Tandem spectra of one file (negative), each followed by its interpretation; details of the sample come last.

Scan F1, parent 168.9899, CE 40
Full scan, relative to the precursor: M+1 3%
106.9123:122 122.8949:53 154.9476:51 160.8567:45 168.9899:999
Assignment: Reads as inorganic or metal-containing ion. Estimated probability 0.65. RT = 256 s

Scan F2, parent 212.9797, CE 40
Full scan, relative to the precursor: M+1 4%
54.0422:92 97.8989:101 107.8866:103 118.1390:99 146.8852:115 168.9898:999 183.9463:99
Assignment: Tentatively PFBA, O=C(O)C(F)(F)C(F)(F)C(F)(F)F (C4HF7O2, [M-H]-). Likely class: Alkyl halides. Estimated probability 0.65. RT = 257 s.
Chance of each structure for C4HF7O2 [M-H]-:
0.65 PFBA, O=C(O)C(F)(F)C(F)(F)C(F)(F)F
0.04 2,3,3,3-tetrafluoro-2-(trifluoromethyl)propanoic acid, O=C(O)C(F)(C(F)(F)F)C(F)(F)F
0.31 not listed
Peaks:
m/z 168.9898 C3F7- (loss of CO2)

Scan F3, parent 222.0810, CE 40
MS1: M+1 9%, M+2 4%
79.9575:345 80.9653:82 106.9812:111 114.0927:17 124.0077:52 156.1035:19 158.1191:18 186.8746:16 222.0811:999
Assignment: Reads as inorganic or metal-containing ion. Estimated probability 0.80. RT = 263 s

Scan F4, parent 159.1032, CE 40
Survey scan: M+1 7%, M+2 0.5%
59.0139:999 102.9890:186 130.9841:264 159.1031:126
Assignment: C8H15O3-; most likely C8H16O3 as [M-H]-. No structure assigned. Estimated probability 0.88. RT = 309 s.
Chance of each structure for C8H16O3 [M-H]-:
0.29 3-Hydroxyoctanoic acid, CCCCCC(O)CC(=O)O
0.12 3-hydroxy-isoheptanoic acid, CC(C)CCC(O)CC(=O)O
0.59 not listed
Peaks:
m/z 159.1031 C8H15O3- (precursor)
m/z 59.0139 C2H3O2-

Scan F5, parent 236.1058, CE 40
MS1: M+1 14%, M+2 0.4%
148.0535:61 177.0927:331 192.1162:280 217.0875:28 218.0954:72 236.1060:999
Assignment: Precursor loses H2O to 218.0954, CO2 to 192.1162. Formula: undetermined. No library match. RT = 445 s

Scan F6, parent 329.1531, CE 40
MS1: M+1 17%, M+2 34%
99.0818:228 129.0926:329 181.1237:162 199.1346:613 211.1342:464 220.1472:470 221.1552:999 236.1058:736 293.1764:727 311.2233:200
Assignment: C17H26ClO4-; most likely C17H26O4 as [M+Cl]-. No structure assigned. Estimated probability 0.85. RT = 446 s.
Peaks:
m/z 293.1764 C17H25O4- (loss of HCl)
m/z 221.1552 C14H21O2-
m/z 220.1472 C14H20O2-•
m/z 211.1342 C12H19O3-
m/z 199.1346 C11H19O3-
m/z 181.1237 C11H17O2-
m/z 129.0926 C7H13O2-
m/z 99.0818 C6H11O-

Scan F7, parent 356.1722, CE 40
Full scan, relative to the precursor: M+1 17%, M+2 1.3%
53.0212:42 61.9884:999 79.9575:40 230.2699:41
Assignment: Ion formula probably C17H26NO7-. Estimated probability 0.89. RT = 446 s

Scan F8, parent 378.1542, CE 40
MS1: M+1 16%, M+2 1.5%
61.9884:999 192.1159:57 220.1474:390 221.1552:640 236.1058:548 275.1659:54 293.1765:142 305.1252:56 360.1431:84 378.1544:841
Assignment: Ion formula probably C17H25NNaO7-. This ion alone may not settle the call. Estimated probability 0.87. RT = 446 s.
Peaks:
m/z 378.1544 C17H25NNaO7- (precursor)
m/z 360.1431 C17H23NNaO6- (loss of H2O)
m/z 221.1552 C14H21O2-
m/z 220.1474 C14H20O2-•

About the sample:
Species: Homo sapiens
Mass spectrometer: Thermo Q Exactive HF-X Orbitrap
Material: monocytes (cultured cells)
Method: reversed phase C18, negative mode
Treatment: untreated control
Sample: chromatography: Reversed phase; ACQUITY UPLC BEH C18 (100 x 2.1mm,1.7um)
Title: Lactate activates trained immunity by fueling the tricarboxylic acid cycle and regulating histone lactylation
